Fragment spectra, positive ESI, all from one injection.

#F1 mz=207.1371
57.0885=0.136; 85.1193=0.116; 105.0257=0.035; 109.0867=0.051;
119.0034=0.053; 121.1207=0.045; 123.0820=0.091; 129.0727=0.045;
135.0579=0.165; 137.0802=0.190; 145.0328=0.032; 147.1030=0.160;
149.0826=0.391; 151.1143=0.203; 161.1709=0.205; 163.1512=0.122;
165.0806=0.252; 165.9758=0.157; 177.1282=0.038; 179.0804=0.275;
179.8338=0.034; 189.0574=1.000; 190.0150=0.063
Composition C13H19O2+; not identified further. This scan alone may not settle the call. Much of the strong signal is not assigned to this ion. RT 8.5 min.

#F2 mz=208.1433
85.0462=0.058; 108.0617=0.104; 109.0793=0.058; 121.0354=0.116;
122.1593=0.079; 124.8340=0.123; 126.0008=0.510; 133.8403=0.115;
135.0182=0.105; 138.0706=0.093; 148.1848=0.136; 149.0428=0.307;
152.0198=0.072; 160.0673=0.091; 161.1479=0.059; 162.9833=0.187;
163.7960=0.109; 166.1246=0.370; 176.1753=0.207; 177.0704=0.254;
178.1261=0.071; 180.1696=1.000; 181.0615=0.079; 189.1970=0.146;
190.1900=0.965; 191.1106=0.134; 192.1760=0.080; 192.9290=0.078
Composition C11H18N3O+; not identified further. This scan alone may not settle the call. Much of the strong signal is not assigned to this ion. RT 8.0 min.

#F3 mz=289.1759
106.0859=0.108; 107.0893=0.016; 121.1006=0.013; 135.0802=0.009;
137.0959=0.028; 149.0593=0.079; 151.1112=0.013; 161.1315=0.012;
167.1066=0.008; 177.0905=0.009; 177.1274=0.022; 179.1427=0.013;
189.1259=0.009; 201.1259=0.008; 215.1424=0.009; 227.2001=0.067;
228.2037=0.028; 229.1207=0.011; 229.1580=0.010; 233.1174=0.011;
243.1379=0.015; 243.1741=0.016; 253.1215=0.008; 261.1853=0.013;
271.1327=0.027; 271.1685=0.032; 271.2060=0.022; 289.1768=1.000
Small ions: 161.1315 C12H17+, 137.0959 C9H13O+, 135.0802 C9H11O+, 121.1006 C9H13+, 106.0859 C4H12NO2+. RT 8.9 min.

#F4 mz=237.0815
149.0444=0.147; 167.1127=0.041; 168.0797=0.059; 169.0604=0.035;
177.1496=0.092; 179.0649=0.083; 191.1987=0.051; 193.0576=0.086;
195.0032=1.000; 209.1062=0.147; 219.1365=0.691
Likely calcium adduct ion: CaC8H21O3S+. This scan alone may not settle the call. Estimated probability 0.70. RT 7.6 min.

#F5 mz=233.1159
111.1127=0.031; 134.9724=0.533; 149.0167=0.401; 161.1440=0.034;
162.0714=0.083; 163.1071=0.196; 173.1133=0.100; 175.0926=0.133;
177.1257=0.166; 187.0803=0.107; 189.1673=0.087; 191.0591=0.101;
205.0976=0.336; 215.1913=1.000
Composition C14H17O3+; not identified further. This scan alone may not settle the call. Much of the strong signal is not assigned to this ion. RT 8.5 min.

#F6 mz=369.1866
95.0460=0.049 (C4H8NaO+); 105.0694=0.068 (C8H9+); 121.1009=0.049 (C9H13+); 123.0413=0.166 (C5H8NaO2+);
125.0207=0.047 (C4H6NaO3+); 135.0780=0.084 (C7H12NaO+); 138.0647=0.134; 139.0726=0.228 (C6H12NaO2+);
149.0591=0.158 (C9H9O2+); 163.0737=0.048; 165.0523=0.058 (C7H10NaO3+); 177.0881=0.356 (C9H14NaO2+);
179.1038=0.139 (C9H16NaO2+); 181.0829=0.235 (C8H14NaO3+); 183.0623=0.600 (C7H12NaO4+); 193.0830=0.115 (C9H14NaO3+);
197.1145=0.502 (C9H18NaO3+); 223.0943=0.089 (C10H16NaO4+); 225.1455=0.087 (C11H22NaO3+); 235.1299=0.083 (C12H20NaO3+);
237.1096=0.238 (C11H18NaO4+); 253.1400=0.054 (C12H22NaO4+); 295.1495=0.067 (C14H24NaO5+); 295.1877=0.173 (C15H28NaO4+);
309.1668=0.161 (C15H26NaO5+); 309.2028=1.000; 327.0760=0.102; 337.1959=0.044
Best ion formula, uncertain: C17H30NaO7+. Estimated probability 0.51. RT 6.8 min.

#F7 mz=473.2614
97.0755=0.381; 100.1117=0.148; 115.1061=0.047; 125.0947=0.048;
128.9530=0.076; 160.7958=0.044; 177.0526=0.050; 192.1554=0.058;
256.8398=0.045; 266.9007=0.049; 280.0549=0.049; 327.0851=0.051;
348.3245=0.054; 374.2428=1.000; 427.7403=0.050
Small ions: 100.1117 C6H14N+, 97.0755 C5H9N2+. RT 8.5 min.

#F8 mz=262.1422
146.0598=0.183 (C9H8NO+); 149.0594=0.057 (C9H9O2+); 174.0910=1.000 (C11H12NO+); 202.0859=0.086 (C12H12NO2+);
202.1221=0.048 (C13H16NO+); 203.0934=0.038; 215.1427=0.040; 230.1168=0.063 (C14H16NO2+);
231.1249=0.707 (C14H17NO2+•); 262.1416=0.181 (precursor)
Ion C15H20NO3+, likely [M+H]+ of C15H19NO3; structure open. Estimated probability 0.71. RT 8.5 min.

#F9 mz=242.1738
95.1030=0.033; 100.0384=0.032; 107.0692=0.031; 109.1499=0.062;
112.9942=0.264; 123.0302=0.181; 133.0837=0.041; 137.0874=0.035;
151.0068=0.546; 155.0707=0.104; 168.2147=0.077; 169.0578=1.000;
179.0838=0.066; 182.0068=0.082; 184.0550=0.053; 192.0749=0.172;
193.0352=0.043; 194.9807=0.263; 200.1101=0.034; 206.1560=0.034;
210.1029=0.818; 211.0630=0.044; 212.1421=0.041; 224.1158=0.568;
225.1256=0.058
Best ion formula, uncertain: C13H24NO3+. Much of the strong signal is not assigned to this ion. RT 6.8 min.

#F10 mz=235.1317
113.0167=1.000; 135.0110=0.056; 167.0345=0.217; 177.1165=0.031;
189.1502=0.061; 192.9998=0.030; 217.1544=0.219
Composition C14H19O3+; not identified further. This scan alone may not settle the call. Much of the strong signal is not assigned to this ion. RT 6.9 min.

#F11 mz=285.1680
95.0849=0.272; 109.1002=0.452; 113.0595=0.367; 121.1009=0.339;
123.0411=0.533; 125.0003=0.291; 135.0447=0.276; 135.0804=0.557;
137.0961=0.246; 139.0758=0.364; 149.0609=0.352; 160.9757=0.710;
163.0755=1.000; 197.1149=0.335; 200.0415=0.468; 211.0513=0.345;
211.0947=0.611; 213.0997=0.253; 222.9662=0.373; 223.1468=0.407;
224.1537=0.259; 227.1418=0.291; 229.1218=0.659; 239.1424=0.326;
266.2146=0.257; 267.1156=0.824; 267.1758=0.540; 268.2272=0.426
Best ion formula, uncertain: C15H25O5+. RT 6.9 min.

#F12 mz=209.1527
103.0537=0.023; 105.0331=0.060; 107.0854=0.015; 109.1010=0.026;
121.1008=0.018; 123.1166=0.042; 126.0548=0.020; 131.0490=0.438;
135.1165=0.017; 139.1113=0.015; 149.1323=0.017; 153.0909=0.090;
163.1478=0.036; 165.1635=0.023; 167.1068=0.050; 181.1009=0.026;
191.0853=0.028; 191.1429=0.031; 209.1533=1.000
Ion C13H21O2+, likely [M+H]+ of C13H20O2; structure open. RT 9.1 min.

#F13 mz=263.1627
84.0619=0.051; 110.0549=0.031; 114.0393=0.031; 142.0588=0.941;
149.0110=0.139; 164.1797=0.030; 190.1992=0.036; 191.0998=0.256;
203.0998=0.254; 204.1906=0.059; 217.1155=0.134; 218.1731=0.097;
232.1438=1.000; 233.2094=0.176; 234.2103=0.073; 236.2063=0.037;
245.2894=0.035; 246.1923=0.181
Best ion formula, uncertain: C16H23O3+. This scan alone may not settle the call. Much of the strong signal is not assigned to this ion. RT 9.0 min.

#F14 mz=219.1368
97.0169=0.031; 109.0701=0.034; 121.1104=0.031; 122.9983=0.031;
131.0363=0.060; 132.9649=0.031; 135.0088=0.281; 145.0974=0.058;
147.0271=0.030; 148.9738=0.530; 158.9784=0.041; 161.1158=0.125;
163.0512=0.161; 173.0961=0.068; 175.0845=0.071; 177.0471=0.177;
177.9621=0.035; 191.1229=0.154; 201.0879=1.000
Composition C14H19O2+; not identified further. This scan alone may not settle the call. Much of the strong signal is not assigned to this ion. RT 9.2 min.

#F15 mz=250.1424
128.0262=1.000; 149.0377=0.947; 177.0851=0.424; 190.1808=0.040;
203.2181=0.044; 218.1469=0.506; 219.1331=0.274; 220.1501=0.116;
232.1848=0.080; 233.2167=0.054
Composition C14H20NO3+; not identified further. This scan alone may not settle the call. Much of the strong signal is not assigned to this ion. RT 7.9 min.

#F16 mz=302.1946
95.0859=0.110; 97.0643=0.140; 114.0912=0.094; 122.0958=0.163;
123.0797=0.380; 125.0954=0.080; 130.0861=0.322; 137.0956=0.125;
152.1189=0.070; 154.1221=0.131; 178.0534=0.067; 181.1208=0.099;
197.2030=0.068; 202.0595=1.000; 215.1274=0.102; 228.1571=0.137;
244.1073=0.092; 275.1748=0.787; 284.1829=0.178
Small ions: 130.0861 C6H12NO2+, 122.0958 C8H12N+, 114.0912 C6H12NO+, 95.0859 C7H11+. RT 6.8 min.

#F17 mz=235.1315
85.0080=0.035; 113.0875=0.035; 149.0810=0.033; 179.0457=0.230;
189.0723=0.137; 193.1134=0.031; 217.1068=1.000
Composition C14H19O3+; not identified further. This scan alone may not settle the call. Much of the strong signal is not assigned to this ion. RT 8.4 min.

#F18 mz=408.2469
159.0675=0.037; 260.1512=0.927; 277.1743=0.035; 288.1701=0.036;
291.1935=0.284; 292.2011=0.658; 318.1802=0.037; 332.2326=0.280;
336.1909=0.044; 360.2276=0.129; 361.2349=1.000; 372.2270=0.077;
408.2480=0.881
Tentative formulas, best first: C21H34N3O5+ (98% of fragment height). If right, neutral C21H33N3O5, [M+H]+. Assuming C21H34N3O5+: peaks explained: 372.2270 C21H30N3O3+, 360.2276 C20H30N3O3+, 336.1909 C17H26N3O4+, 332.2326 C19H30N3O2+, 292.2011 C16H26N3O2+. RT 6.7 min.

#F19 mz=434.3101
98.9835=0.034; 115.0749=0.055 (C6H11O2+); 123.0801=0.087 (C8H11O+); 290.2056=0.066;
292.2014=0.125 (C16H26N3O2+); 376.2585=1.000 (C21H34N3O3+); 392.2743=0.045; 434.3110=0.396 (precursor)
Ion C23H40N5O3+, likely [M+H]+ of C23H39N5O3; structure open. This scan alone may not settle the call. Estimated probability 0.71. RT 7.0 min.

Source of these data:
Organism: Homo sapiens
Mass spectrometer: LTQ Orbitrap Velos
Study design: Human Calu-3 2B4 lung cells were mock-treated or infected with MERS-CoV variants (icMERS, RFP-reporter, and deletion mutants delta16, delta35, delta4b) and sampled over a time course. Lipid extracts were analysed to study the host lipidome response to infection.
Time: 0 hours
Treatment: MERS-CoV delta35 mutant infection
Method: lipidomics, positive mode
Material: Calu-3 2B4 cells
Dataset: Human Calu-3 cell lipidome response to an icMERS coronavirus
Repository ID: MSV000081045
